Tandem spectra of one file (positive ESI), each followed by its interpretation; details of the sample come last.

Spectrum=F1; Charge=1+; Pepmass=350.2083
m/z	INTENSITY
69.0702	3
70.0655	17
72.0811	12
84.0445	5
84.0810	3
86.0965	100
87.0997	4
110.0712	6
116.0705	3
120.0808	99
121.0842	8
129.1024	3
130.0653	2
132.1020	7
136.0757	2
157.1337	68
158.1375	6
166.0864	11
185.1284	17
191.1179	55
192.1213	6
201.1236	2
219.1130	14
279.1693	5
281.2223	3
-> Tentatively Ala-Phe-Ile, CCC(C)C(NC(=O)C(Cc1ccccc1)NC(=O)C(C)N)C(=O)O or a related isomer (C18H27N3O4, [M+H]+). Eluted at 2.4 min.
Structure candidates for C18H27N3O4 [M+H]+, most likely first: Ala-Phe-Leu, CC(C)CC(NC(=O)C(Cc1ccccc1)NC(=O)C(C)N)C(=O)O 0.16 | Ala-Phe-Ile, CCC(C)C(NC(=O)C(Cc1ccccc1)NC(=O)C(C)N)C(=O)O 0.12 | other 0.72
Peaks: m/z 279.1693 C15H23N2O3+ (loss of C3H5NO) | m/z 219.1130 C12H15N2O2+ | m/z 191.1179 C11H15N2O+ | m/z 185.1284 C9H17N2O2+ | m/z 166.0864 C9H12NO2+ | m/z 157.1337 C8H17N2O+ | m/z 132.1020 C6H14NO2+ | m/z 110.0712 C5H8N3+ | m/z 86.0965 C5H12N+ | m/z 84.0445 C4H6NO+ | m/z 72.0811 C4H10N+ | m/z 70.0655 C4H8N+

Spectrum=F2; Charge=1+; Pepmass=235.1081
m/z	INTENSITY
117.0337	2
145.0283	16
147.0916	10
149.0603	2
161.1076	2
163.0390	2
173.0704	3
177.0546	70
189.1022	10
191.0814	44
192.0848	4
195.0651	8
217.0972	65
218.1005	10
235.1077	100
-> [M+H]+ of C12H14N2O3; best candidate, uncertain: 4-(2-hydroxyethyl)-6,7-dimethyl-1H-quinoxaline-2,3-dione, Cc1cc2[nH]c(=O)c(=O)n(CCO)c2cc1C. Eluted at 2.4 min.
Structure candidates for C12H14N2O3 [M+H]+, most likely first: 4-(2-hydroxyethyl)-6,7-dimethyl-1H-quinoxaline-2,3-dione, Cc1cc2[nH]c(=O)c(=O)n(CCO)c2cc1C 0.60 | 6-methyl-4-morpholin-4-yl-1H-furo[3,4-c]pyridin-3-one, Cc1cc2c(c(N3CCOCC3)n1)C(=O)OC2 0.06 | other 0.34
Peaks: m/z 235.1077 C12H15N2O3+ (precursor) | m/z 217.0972 C12H13N2O2+ (loss of H2O) | m/z 191.0814 C10H11N2O2+ (loss of C2H4O) | m/z 189.1022 C11H13N2O+ (loss of CH2O2) | m/z 177.0546 C10H9O3+ (loss of C2H6N2) | m/z 147.0916 C9H11N2+ (loss of C3H4O3) | m/z 145.0283 C9H5O2+ (loss of C3H10N2O)

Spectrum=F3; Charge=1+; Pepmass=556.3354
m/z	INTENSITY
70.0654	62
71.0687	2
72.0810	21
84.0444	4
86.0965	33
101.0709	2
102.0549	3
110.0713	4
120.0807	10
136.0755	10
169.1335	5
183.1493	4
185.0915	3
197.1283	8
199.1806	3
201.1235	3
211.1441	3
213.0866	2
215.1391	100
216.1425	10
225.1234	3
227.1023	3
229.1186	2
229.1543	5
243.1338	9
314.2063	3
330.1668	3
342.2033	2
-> Likely formula C26H45N5O8 ([M+H]+, ion C26H46N5O8+). Eluted at 2.4 min.
Peaks: m/z 243.1338 C11H19N2O4+ | m/z 229.1543 C11H21N2O3+ | m/z 215.1391 C10H19N2O3+ | m/z 197.1283 C10H17N2O2+ | m/z 169.1335 C9H17N2O+ | m/z 136.0755 C8H10NO+ | m/z 110.0713 C5H8N3+ | m/z 86.0965 C5H12N+ | m/z 72.0810 C4H10N+ | m/z 70.0654 C4H8N+

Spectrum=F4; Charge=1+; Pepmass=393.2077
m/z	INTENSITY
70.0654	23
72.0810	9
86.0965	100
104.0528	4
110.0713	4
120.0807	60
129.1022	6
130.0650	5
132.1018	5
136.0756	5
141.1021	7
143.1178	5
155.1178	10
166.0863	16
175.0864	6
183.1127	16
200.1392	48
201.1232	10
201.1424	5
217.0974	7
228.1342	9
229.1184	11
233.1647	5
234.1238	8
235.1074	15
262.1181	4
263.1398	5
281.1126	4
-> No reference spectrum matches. Formula: undetermined. Fragments with one fitting formula: 130.0650 C9H8N+, 86.0965 C5H12N+, 72.0810 C4H10N+, 70.0654 C4H8N+. Eluted at 2.4 min.

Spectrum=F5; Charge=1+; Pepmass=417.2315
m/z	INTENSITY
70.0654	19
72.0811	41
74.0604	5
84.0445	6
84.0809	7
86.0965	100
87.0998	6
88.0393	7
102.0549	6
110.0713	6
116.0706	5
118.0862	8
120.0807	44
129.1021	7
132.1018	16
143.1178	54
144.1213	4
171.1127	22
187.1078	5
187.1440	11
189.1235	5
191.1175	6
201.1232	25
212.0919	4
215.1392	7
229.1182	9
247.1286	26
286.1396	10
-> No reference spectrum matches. Formula: undetermined. Fragments with one fitting formula: 118.0862 C5H12NO2+, 102.0549 C4H8NO2+, 88.0393 C3H6NO2+, 86.0965 C5H12N+, 84.0809 C5H10N+, 84.0445 C4H6NO+, 74.0604 C3H8NO+, 72.0811 C4H10N+, 70.0654 C4H8N+. Eluted at 2.4 min.

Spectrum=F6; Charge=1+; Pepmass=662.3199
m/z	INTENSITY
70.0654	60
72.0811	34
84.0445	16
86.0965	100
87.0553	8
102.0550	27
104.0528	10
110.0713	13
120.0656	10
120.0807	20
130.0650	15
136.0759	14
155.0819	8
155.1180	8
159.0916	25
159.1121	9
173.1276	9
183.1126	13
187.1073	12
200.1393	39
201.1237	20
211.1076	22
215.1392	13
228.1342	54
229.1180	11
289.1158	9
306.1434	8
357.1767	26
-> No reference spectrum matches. Formula: undetermined. Fragments with one fitting formula: 159.0916 C10H11N2+, 136.0759 C8H10NO+, 130.0650 C9H8N+, 102.0550 C4H8NO2+, 87.0553 C3H7N2O+, 86.0965 C5H12N+, 84.0445 C4H6NO+, 72.0811 C4H10N+, 70.0654 C4H8N+. Eluted at 2.4 min.

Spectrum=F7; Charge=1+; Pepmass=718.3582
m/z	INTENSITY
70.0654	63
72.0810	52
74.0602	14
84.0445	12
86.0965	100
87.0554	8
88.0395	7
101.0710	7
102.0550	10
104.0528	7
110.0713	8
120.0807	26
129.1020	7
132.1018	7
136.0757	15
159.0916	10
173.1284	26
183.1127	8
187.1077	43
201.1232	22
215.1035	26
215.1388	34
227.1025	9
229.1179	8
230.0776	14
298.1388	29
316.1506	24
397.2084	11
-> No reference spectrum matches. Formula: undetermined. Fragments with one fitting formula: 159.0916 C10H11N2+, 102.0550 C4H8NO2+, 101.0710 C4H9N2O+, 88.0395 C3H6NO2+, 87.0554 C3H7N2O+, 86.0965 C5H12N+, 84.0445 C4H6NO+, 74.0602 C3H8NO+, 72.0810 C4H10N+, 70.0654 C4H8N+. Eluted at 2.4 min.

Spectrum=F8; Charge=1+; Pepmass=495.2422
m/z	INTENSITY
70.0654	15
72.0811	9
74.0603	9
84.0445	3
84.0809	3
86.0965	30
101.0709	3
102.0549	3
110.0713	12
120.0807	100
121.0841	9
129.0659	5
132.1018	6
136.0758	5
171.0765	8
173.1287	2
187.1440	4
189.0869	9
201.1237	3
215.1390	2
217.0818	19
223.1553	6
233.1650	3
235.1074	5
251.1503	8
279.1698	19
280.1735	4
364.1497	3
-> Ion formula probably C23H35N4O8+. Eluted at 2.5 min.
Peaks: m/z 279.1698 C15H23N2O3+ | m/z 235.1074 C12H15N2O3+ | m/z 223.1553 C11H19N4O+ | m/z 217.0818 C8H13N2O5+ | m/z 189.0869 C7H13N2O4+ | m/z 187.1440 C9H19N2O2+ | m/z 171.0765 C7H11N2O3+ | m/z 136.0758 C8H10NO+ | m/z 132.1018 C6H14NO2+ | m/z 129.0659 C5H9N2O2+ | m/z 110.0713 C5H8N3+ | m/z 86.0965 C5H12N+ | m/z 74.0603 C3H8NO+ | m/z 72.0811 C4H10N+ | m/z 70.0654 C4H8N+

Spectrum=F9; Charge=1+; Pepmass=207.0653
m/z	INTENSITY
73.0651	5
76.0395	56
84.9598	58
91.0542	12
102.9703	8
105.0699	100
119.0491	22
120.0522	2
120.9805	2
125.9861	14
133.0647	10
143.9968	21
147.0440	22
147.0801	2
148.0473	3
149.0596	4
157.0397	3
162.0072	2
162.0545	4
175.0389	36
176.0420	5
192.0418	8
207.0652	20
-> Likely Sinapic acid, COc1cc(C=CC(=O)O)cc(OC)c1O or a close isomer (C11H12O5, [M+H-H2O]+). Eluted at 2.5 min.
Structure candidates for C11H12O5 [M+H-H2O]+, most likely first: Sinapic acid, COc1cc(C=CC(=O)O)cc(OC)c1O 0.34 | other 0.66
Peaks: m/z 207.0652 C11H11O4+ (precursor) | m/z 175.0389 C10H7O3+ (loss of CH4O) | m/z 147.0440 C9H7O2+ (loss of C2H4O2) | m/z 133.0647 C9H9O+ (loss of C2H2O3) | m/z 119.0491 C8H7O+ (loss of C3H4O3) | m/z 105.0699 C8H9+ | m/z 91.0542 C7H7+

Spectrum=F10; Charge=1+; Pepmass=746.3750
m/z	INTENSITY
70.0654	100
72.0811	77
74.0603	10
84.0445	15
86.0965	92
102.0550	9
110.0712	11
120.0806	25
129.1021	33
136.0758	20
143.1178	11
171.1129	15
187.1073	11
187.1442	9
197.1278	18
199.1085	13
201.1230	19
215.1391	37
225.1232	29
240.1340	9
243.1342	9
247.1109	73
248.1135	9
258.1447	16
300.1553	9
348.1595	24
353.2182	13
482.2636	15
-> Ion formula probably C32H56N7O11S+. Eluted at 2.5 min.
Peaks: m/z 240.1340 C11H18N3O3+ | m/z 225.1232 C11H17N2O3+ | m/z 215.1391 C10H19N2O3+ | m/z 201.1230 C9H17N2O3+ | m/z 199.1085 C9H15N2O3+ | m/z 197.1278 C10H17N2O2+ | m/z 187.1442 C9H19N2O2+ | m/z 187.1073 C8H15N2O3+ | m/z 171.1129 C8H15N2O2+ | m/z 143.1178 C7H15N2O+ | m/z 136.0758 C8H10NO+ | m/z 129.1021 C6H13N2O+ | m/z 110.0712 C5H8N3+ | m/z 102.0550 C4H8NO2+ | m/z 86.0965 C5H12N+ | m/z 84.0445 C4H6NO+ | m/z 74.0603 C3H8NO+ | m/z 72.0811 C4H10N+ | m/z 70.0654 C4H8N+

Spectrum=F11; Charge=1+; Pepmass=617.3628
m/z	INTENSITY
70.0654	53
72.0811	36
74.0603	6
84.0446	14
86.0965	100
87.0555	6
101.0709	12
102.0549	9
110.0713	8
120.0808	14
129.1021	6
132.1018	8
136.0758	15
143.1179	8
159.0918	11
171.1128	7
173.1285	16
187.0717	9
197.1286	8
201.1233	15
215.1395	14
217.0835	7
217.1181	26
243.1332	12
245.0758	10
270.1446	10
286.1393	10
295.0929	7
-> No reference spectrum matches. Ranked ion formulas (unconfirmed): C30H53N2O11+ 0.10. Fragments with one fitting formula: 159.0918 C10H11N2+, 102.0549 C4H8NO2+, 101.0709 C4H9N2O+, 87.0555 C3H7N2O+, 86.0965 C5H12N+, 84.0446 C4H6NO+, 74.0603 C3H8NO+, 72.0811 C4H10N+, 70.0654 C4H8N+. Eluted at 2.5 min.

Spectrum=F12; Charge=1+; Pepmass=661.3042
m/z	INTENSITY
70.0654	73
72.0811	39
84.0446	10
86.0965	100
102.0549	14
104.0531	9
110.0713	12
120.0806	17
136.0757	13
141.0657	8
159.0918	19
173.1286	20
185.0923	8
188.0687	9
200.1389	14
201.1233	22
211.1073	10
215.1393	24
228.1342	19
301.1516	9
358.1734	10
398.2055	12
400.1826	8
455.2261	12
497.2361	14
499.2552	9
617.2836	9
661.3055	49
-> Likely formula C30H46N4O11 ([M+Na]+, ion C30H46N4NaO11+). This scan alone may not settle the call. Eluted at 2.5 min.
Structure candidates for C30H46N4O11 [M+Na]+, most likely first: CC(C)CC(NC(=O)C(NCC(=O)C(O)C(O)C(O)CO)C(C)O)C(=O)NC(Cc1ccccc1)C(=O)N1CCCC1C(=O)O (in silico) 0.08 | CC(C)CC(NC(=O)C1CCCN1C(=O)C(NCC(=O)C(O)C(O)C(O)CO)C(C)O)C(=O)NC(Cc1ccccc1)C(=O)O (in silico) 0.06 | other 0.86
Peaks: m/z 661.3055 C30H46N4NaO11+ (precursor) | m/z 358.1734 C17H25N3NaO4+ | m/z 228.1342 C10H18N3O3+ | m/z 211.1073 C10H15N2O3+ | m/z 201.1233 C9H17N2O3+ | m/z 200.1389 C9H18N3O2+ | m/z 188.0687 C9H11NNaO2+ | m/z 185.0923 C8H13N2O3+ | m/z 173.1286 C8H17N2O2+ | m/z 159.0918 C10H11N2+ | m/z 141.0657 C6H9N2O2+ | m/z 136.0757 C8H10NO+ | m/z 110.0713 C5H8N3+ | m/z 102.0549 C4H8NO2+ | m/z 86.0965 C5H12N+ | m/z 84.0446 C4H6NO+ | m/z 72.0811 C4H10N+ | m/z 70.0654 C4H8N+

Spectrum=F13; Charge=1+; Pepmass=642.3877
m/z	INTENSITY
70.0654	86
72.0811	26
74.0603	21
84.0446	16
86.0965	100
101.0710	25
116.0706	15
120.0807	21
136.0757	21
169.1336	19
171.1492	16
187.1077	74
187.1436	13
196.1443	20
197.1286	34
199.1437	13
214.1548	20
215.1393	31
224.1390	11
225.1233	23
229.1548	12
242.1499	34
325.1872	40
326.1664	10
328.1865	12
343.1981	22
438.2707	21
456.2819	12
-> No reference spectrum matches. Formula: undetermined. Fragments with one fitting formula: 116.0706 C5H10NO2+, 101.0710 C4H9N2O+, 86.0965 C5H12N+, 84.0446 C4H6NO+, 74.0603 C3H8NO+, 72.0811 C4H10N+, 70.0654 C4H8N+. Eluted at 2.5 min.

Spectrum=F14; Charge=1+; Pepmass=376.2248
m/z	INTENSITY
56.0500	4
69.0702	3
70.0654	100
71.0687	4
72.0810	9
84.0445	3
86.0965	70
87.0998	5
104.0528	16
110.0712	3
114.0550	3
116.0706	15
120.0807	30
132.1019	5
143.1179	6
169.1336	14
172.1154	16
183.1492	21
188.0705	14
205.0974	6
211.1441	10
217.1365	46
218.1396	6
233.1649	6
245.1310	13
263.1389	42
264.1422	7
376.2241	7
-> Likely formula C20H29N3O4 ([M+H]+, ion C20H30N3O4+). Eluted at 2.5 min.
Peaks: m/z 376.2241 C20H30N3O4+ (precursor) | m/z 263.1389 C14H19N2O3+ | m/z 245.1310 C19H17+ | m/z 233.1649 C14H21N2O+ | m/z 211.1441 C11H19N2O2+ | m/z 205.0974 C11H13N2O2+ | m/z 188.0705 C11H10NO2+ | m/z 183.1492 C10H19N2O+ | m/z 169.1336 C9H17N2O+ | m/z 143.1179 C7H15N2O+ | m/z 132.1019 C6H14NO2+ | m/z 116.0706 C5H10NO2+ | m/z 86.0965 C5H12N+ | m/z 72.0810 C4H10N+ | m/z 70.0654 C4H8N+ | m/z 56.0500 C3H6N+

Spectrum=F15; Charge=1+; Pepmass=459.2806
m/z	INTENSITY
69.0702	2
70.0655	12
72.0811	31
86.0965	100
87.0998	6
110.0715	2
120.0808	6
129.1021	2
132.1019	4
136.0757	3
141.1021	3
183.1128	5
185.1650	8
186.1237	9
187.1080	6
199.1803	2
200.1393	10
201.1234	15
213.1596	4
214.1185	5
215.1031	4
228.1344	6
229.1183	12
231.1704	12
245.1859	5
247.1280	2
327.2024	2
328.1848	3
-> Ion formula probably C21H39N4O7+. Eluted at 2.5 min.
Peaks: m/z 245.1859 C12H25N2O3+ | m/z 231.1704 C11H23N2O3+ | m/z 229.1183 C10H17N2O4+ | m/z 228.1344 C10H18N3O3+ | m/z 215.1031 C9H15N2O4+ | m/z 214.1185 C9H16N3O3+ | m/z 213.1596 C11H21N2O2+ | m/z 201.1234 C9H17N2O3+ | m/z 200.1393 C9H18N3O2+ | m/z 187.1080 C8H15N2O3+ | m/z 186.1237 C8H16N3O2+ | m/z 185.1650 C10H21N2O+ | m/z 183.1128 C9H15N2O2+ | m/z 86.0965 C5H12N+ | m/z 72.0811 C4H10N+ | m/z 70.0655 C4H8N+

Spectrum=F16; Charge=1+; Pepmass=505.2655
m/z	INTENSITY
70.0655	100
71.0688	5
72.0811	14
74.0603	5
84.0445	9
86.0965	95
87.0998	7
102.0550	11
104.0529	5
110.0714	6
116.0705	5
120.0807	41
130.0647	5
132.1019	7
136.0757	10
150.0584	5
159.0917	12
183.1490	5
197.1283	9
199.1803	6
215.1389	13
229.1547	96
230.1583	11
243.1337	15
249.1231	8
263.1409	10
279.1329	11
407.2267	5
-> Likely formula C25H36N4O7 ([M+H]+, ion C25H37N4O7+). Eluted at 2.5 min.
Peaks: m/z 407.2267 C20H31N4O5+ (loss of C5H6O2) | m/z 279.1329 C14H19N2O4+ | m/z 249.1231 C13H17N2O3+ | m/z 243.1337 C11H19N2O4+ | m/z 229.1547 C11H21N2O3+ | m/z 215.1389 C10H19N2O3+ | m/z 199.1803 C11H23N2O+ | m/z 197.1283 C10H17N2O2+ | m/z 183.1490 C10H19N2O+ | m/z 159.0917 C10H11N2+ | m/z 136.0757 C8H10NO+ | m/z 132.1019 C6H14NO2+ | m/z 130.0647 C9H8N+ | m/z 116.0705 C5H10NO2+ | m/z 110.0714 C5H8N3+ | m/z 102.0550 C4H8NO2+ | m/z 86.0965 C5H12N+ | m/z 84.0445 C4H6NO+ | m/z 74.0603 C3H8NO+ | m/z 72.0811 C4H10N+ | m/z 70.0655 C4H8N+

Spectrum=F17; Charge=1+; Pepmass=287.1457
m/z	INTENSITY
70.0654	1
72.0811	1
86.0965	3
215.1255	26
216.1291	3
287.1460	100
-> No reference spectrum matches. Formula: undetermined. Fragments with one fitting formula: 86.0965 C5H12N+. Eluted at 2.5 min.

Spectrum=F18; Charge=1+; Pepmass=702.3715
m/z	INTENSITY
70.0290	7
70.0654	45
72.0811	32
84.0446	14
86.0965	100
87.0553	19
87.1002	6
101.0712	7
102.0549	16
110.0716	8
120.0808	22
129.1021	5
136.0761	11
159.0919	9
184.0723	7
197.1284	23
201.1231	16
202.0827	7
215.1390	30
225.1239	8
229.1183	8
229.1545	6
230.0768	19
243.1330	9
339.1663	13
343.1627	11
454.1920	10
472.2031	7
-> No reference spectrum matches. Formula: undetermined. Fragments with one fitting formula: 159.0919 C10H11N2+, 136.0761 C8H10NO+, 102.0549 C4H8NO2+, 101.0712 C4H9N2O+, 87.0553 C3H7N2O+, 86.0965 C5H12N+, 84.0446 C4H6NO+, 72.0811 C4H10N+, 70.0654 C4H8N+, 70.0290 C3H4NO+. Eluted at 2.5 min.

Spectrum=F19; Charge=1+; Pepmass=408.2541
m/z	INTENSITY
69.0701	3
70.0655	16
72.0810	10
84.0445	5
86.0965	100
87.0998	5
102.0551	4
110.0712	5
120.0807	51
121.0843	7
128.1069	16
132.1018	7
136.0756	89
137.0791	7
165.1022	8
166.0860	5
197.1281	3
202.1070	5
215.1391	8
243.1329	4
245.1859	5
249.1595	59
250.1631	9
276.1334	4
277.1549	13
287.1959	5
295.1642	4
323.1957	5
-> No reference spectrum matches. Formula: undetermined. Fragments with one fitting formula: 86.0965 C5H12N+, 72.0810 C4H10N+, 70.0655 C4H8N+. Eluted at 2.5 min.

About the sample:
Sample origin: Mus musculus
Acquired on: Q Exactive
Preparation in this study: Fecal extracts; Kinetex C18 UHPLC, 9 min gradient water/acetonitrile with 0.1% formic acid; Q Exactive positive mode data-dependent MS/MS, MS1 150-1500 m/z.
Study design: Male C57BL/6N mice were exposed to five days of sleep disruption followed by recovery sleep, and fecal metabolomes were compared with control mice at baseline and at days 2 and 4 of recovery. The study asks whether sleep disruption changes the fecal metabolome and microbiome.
Strain: C57BL/6N
Material: feces
Method: C18 UHPLC, Q Exactive, positive mode
Project: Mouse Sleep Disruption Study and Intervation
